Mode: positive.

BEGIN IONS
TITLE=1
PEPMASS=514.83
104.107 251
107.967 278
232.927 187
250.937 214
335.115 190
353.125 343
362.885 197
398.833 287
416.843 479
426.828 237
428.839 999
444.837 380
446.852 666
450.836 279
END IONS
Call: Likely inorganic or metal-containing ion. It comes off at 587 s.

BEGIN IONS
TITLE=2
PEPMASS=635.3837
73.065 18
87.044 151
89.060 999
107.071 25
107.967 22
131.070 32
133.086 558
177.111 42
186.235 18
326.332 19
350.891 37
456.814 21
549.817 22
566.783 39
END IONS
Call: Low-mass fragments fit 89.060 C4H9O2+, 87.044 C4H7O2+. No formula scored well. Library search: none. It comes off at 589 s.

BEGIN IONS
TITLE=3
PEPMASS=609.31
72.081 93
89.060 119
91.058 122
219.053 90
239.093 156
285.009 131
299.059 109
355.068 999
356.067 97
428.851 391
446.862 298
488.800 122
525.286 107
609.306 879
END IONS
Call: Low-mass fragments fit 89.060 C4H9O2+, 72.081 C4H10N+. No formula scored well. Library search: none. It comes off at 577 s.

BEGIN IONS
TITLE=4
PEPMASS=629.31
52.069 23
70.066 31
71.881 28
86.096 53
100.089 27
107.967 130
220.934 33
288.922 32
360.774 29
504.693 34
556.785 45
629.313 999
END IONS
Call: Low-mass fragments fit 86.096 C5H12N+, 70.066 C4H8N+. No formula scored well. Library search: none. It comes off at 583 s.

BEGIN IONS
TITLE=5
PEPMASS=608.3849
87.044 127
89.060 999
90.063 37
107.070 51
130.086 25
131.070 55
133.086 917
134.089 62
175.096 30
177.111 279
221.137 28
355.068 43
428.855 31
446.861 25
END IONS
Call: Low-mass fragments fit 107.070 C4H11O3+, 89.060 C4H9O2+, 87.044 C4H7O2+. No formula scored well. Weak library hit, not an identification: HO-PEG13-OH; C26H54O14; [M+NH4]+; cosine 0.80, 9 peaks. It comes off at 582 s.

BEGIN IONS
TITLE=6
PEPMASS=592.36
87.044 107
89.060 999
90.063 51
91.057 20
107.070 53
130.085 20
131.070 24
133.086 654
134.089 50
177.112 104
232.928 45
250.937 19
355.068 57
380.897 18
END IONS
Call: Likely HO-PEG13-OH, OCCOCCOCCOCCOCCOCCOCCOCCOCCOCCOCCOCCOCCO (C26H54O14, [M+H]+). The selected precursor is its M+1 isotope peak. It comes off at 583 s.

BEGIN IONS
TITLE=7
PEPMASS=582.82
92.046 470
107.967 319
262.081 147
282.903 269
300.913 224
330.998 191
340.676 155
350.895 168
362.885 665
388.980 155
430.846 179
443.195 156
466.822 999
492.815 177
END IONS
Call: Likely inorganic or metal-containing ion. It comes off at 586 s.

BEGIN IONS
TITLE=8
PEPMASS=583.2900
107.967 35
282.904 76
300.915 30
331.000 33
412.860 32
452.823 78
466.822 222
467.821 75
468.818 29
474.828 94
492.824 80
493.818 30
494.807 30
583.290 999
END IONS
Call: No formula scored well. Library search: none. It comes off at 586 s.

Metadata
Sample origin: Nostoc punctiforme
Acquired on: Q Exactive
Preparation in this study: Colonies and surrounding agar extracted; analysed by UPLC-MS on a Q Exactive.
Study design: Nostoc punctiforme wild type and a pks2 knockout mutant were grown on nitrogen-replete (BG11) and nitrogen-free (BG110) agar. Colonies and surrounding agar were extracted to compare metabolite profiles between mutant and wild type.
Extract: colony and surrounding agar
Genotype: wild type
Strain: ATCC 29133 (PCC 73102)
Data set: Nostoc punctiforme ATCC 29133
